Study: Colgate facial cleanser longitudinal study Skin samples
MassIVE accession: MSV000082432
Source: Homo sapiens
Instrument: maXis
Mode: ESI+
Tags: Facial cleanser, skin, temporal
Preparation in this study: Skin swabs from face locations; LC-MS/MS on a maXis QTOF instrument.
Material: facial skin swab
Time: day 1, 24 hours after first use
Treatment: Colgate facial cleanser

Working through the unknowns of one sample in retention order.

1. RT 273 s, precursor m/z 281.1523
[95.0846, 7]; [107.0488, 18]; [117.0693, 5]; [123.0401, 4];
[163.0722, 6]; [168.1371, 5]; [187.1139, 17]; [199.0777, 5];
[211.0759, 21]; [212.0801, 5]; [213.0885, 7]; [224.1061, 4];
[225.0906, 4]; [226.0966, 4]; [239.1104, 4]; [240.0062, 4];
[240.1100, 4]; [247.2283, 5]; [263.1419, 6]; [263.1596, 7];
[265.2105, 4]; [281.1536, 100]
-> Ion C19H21O2+, likely [M+H]+ of C19H20O2; structure open.

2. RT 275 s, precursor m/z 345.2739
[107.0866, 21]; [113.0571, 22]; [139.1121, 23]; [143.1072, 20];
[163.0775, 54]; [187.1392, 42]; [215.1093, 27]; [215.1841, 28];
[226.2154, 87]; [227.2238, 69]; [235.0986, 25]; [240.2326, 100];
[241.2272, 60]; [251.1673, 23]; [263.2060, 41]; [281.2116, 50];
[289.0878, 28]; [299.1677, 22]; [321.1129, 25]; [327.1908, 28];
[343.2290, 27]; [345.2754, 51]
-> Best ion formula, uncertain: C18H37N2O4+. A better scan would help confirm this.

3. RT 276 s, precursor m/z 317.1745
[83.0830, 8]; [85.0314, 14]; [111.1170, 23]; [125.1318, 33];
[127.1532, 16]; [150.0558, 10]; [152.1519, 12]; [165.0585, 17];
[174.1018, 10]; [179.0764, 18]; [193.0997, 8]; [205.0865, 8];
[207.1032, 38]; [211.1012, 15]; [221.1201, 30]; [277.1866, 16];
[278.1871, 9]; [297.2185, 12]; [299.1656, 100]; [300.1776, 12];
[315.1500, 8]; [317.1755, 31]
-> Ion C19H25O4+, likely [M+H]+ of C19H24O4; structure open.

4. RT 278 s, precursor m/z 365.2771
[95.0870, 2]; [117.0906, 2] C6H13O2+; [126.0471, 6]; [127.0528, 2];
[149.0835, 2]; [185.1262, 2] C7H18N2NaO2+; [187.1460, 1]; [214.1174, 1];
[223.1381, 2]; [240.2311, 12] C15H30NO+; [241.2329, 3]; [262.2128, 10] C15H29NNaO+;
[307.2690, 21] C17H36N2NaO+; [308.2717, 5]; [311.2016, 1]; [312.2192, 1];
[321.3011, 2]; [327.2556, 1]; [328.2763, 1]; [349.2395, 1];
[360.9420, 1]; [365.2759, 100] C19H38N2NaO3+ precursor
-> [M+Na]+ of C19H38N2O3; probably Lauramidopropyl betaine, CCCCCCCCCCCC(=O)NCCC[N+](C)(C)CC(=O)[O-] or a near isomer. Likely class: Carboxylic acids and derivatives. (p = 0.89).
Candidates for C19H38N2O3 [M+Na]+, with the chance of each: Lauramidopropyl betaine, CCCCCCCCCCCC(=O)NCCC[N+](C)(C)CC(=O)[O-] (0.89) | none of these (0.11)

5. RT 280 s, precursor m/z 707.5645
[126.0540, 13] C6H8NO2+; [240.2294, 100]; [241.2342, 8]; [256.1910, 8] C14H26NO3+;
[262.2088, 21]; [280.1048, 7]; [307.2701, 12]; [331.8662, 6];
[343.2925, 60] C19H39N2O3+; [344.3035, 28]; [345.3033, 7] C21H37N4+; [350.8531, 6];
[365.2780, 80]; [367.2708, 13]; [381.2480, 7]; [397.2586, 7];
[401.2543, 8]; [466.2597, 7]; [475.3142, 10]; [579.9965, 11];
[705.4568, 9]; [707.5645, 62] C38H76N4NaO6+ precursor
-> Tentatively Lauramidopropyl betaine, CCCCCCCCCCCC(=O)NCCC[N+](C)(C)CC(=O)[O-] or a related isomer (C19H38N2O3, [2M+Na]+). Another ion of the same compound would help confirm this. (p = 0.53)

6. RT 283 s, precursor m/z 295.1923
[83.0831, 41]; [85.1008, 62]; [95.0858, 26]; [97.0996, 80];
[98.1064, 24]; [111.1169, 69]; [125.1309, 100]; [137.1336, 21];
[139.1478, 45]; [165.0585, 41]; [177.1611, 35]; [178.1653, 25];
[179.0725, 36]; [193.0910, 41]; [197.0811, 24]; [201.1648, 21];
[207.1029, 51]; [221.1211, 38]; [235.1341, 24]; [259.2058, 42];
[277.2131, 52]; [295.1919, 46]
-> Best ion formula, uncertain: C14H31O4S+. Some main peaks are unassigned, so the spectrum may be mixed.

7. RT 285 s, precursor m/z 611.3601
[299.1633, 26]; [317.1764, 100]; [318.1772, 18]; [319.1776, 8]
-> Best ion formula, uncertain: C28H60NaO8S2+. (p = 0.67)

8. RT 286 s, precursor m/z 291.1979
[273.1887, 100] C15H29O2S+; [274.1923, 19]; [291.2010, 21] C15H31O3S+ precursor
-> Ion C15H31O3S+, likely [M+H]+ of C15H30O3S; structure open. (p = 0.78)

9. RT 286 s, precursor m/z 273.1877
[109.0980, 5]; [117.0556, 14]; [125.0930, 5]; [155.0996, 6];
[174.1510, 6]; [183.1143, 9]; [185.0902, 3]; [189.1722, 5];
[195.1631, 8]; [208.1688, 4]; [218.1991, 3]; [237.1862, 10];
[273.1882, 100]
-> Best ion formula, uncertain: C15H29O2S+. Another ion of the same compound would help confirm this.

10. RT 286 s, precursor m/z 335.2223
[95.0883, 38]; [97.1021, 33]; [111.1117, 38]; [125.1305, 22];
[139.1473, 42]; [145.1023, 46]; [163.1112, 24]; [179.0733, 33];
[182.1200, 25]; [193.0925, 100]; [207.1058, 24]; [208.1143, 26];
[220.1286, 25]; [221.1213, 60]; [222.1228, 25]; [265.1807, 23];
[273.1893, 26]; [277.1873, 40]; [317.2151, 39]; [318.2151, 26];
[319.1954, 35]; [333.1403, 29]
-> Best ion formula, uncertain: C20H31O4+. A better scan would help confirm this. Some main peaks are unassigned, so the spectrum may be mixed.

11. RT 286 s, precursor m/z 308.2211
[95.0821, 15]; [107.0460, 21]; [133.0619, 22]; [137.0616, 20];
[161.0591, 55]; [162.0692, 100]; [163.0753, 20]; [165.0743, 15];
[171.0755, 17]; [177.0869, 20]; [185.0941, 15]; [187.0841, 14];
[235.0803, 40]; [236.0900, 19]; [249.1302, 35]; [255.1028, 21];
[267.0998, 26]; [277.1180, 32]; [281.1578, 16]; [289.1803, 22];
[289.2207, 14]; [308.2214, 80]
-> Best ion formula, uncertain: C18H30NO3+. Some main peaks are unassigned, so the spectrum may be mixed.

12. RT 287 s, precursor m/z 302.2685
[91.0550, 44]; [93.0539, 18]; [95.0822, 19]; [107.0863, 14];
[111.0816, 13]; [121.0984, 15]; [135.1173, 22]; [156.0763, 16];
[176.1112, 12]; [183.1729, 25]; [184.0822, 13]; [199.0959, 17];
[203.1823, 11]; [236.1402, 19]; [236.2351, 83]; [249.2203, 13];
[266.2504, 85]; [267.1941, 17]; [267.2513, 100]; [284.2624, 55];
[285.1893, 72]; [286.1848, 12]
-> Best ion formula, uncertain: C17H36NO3+.

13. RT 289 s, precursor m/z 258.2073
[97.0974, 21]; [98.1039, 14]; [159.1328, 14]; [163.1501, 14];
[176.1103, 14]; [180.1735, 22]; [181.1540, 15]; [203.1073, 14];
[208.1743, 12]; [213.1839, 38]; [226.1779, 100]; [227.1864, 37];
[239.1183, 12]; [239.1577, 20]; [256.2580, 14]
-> Ranked ion formulas (unconfirmed): C14H28NO3+, score 0.41.

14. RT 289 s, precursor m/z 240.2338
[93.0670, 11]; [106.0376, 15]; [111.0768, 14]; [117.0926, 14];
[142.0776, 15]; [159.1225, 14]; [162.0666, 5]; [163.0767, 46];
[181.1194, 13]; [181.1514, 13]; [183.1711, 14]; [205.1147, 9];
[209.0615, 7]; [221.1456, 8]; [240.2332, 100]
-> Best ion formula, uncertain: C15H30NO+. A better scan would help confirm this. Some main peaks are unassigned, so the spectrum may be mixed.

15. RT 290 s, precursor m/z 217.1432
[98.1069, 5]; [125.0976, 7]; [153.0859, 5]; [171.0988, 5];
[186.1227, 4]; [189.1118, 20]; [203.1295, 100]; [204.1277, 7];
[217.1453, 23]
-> Ion formula C11H21O4+; adduct and structure open. A better scan would help confirm this.

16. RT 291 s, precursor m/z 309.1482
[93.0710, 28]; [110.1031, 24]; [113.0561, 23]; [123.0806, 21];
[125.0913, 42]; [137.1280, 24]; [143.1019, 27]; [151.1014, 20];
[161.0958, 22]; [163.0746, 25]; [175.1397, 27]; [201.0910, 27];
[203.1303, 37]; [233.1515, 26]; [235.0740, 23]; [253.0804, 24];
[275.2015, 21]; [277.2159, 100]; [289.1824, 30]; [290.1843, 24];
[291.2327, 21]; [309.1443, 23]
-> Best ion formula, uncertain: C20H21O3+. A better scan would help confirm this. Some main peaks are unassigned, so the spectrum may be mixed.

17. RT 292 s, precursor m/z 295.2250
[95.0855, 14] C7H11+; [107.0826, 9]; [109.0994, 5]; [121.0999, 13] C9H13+;
[135.1158, 6] C10H15+; [137.1375, 9]; [139.1117, 4] C9H15O+; [141.0901, 6] C8H13O2+;
[149.1346, 6]; [157.1071, 4]; [159.1208, 5]; [177.1630, 100] C13H21+;
[178.1674, 15]; [195.1726, 18] C13H23O+; [201.1587, 12]; [219.1704, 7];
[237.1826, 6] C15H25O2+; [257.1812, 5]; [259.2014, 7]; [275.1973, 6];
[277.2130, 21]; [295.2248, 7] C18H31O3+ precursor
-> Best ion formula, uncertain: C18H31O3+. (p = 0.85)

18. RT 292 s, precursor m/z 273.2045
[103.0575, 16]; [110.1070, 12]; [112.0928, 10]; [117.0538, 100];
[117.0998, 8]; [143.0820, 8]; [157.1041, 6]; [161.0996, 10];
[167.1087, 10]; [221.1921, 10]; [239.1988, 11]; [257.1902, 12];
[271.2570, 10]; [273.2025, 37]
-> By mass alone: 117.0538 C5H9O3+. Ranked ion formulas (unconfirmed): C15H29O4+, score 0.09.

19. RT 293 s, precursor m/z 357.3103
[254.2476, 100] C16H32NO+; [255.2524, 15]; [357.3133, 10] C20H41N2O3+ precursor
-> Tentatively carboxymethyl-dimethyl-[3-(tridecanoylamino)propyl]azanium, CCCCCCCCCCCCC(=O)NCCC[N+](C)(C)CC(=O)[O-] or a related isomer (C20H40N2O3, [M+H]+). (p = 0.51).
Candidates for C20H40N2O3 [M+H]+, with the chance of each: carboxymethyl-dimethyl-[3-(tridecanoylamino)propyl]azanium, CCCCCCCCCCCCC(=O)NCCC[N+](C)(C)CC(=O)[O-] (0.51) | none of these (0.49)

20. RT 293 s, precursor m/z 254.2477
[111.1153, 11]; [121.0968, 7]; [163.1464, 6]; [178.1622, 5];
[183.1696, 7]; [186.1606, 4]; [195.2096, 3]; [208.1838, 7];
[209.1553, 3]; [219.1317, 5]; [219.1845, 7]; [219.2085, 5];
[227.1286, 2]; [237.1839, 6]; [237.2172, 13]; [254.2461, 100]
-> Best ion formula, uncertain: C16H32NO+. May be an in-source fragment.

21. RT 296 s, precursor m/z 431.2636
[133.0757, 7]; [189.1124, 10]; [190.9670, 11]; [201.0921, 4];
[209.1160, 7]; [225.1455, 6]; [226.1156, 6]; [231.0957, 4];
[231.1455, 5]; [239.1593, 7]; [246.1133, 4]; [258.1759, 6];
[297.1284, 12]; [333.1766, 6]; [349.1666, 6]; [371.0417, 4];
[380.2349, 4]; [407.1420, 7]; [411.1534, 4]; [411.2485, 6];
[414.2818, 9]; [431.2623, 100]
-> Best ion formula, uncertain: C20H40NaO8+. Another ion of the same compound would help confirm this.

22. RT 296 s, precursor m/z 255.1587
[95.0892, 6]; [119.0776, 5]; [125.0567, 5]; [135.1132, 8];
[145.1019, 6] C11H13+; [149.1317, 6] C11H17+; [163.1124, 18] C11H15O+; [181.1217, 15] C11H17O2+;
[198.1952, 4]; [225.1297, 5]; [227.1282, 100] C12H19O4+; [228.1240, 5];
[237.1768, 4]; [253.1094, 5]; [255.1577, 22] C14H23O4+ precursor
-> Best ion formula, uncertain: C14H23O4+. A better scan would help confirm this. (p = 0.80).
Candidates for C14H22O4 [M+H]+, with the chance of each: ethyl 2-hydroxy-4-oxo-6-pentylcyclohex-2-ene-1-carboxylate, CCCCCC1CC(=O)C=C(O)C1C(=O)OCC (0.04) | CCOC(=O)CC1(C)CCC2C1C(=O)OC2(C)C (0.03) | CCCC12CCC(O1)C(C)(C(=O)OCC)C(=O)C2 (0.03) | none of these (0.90)
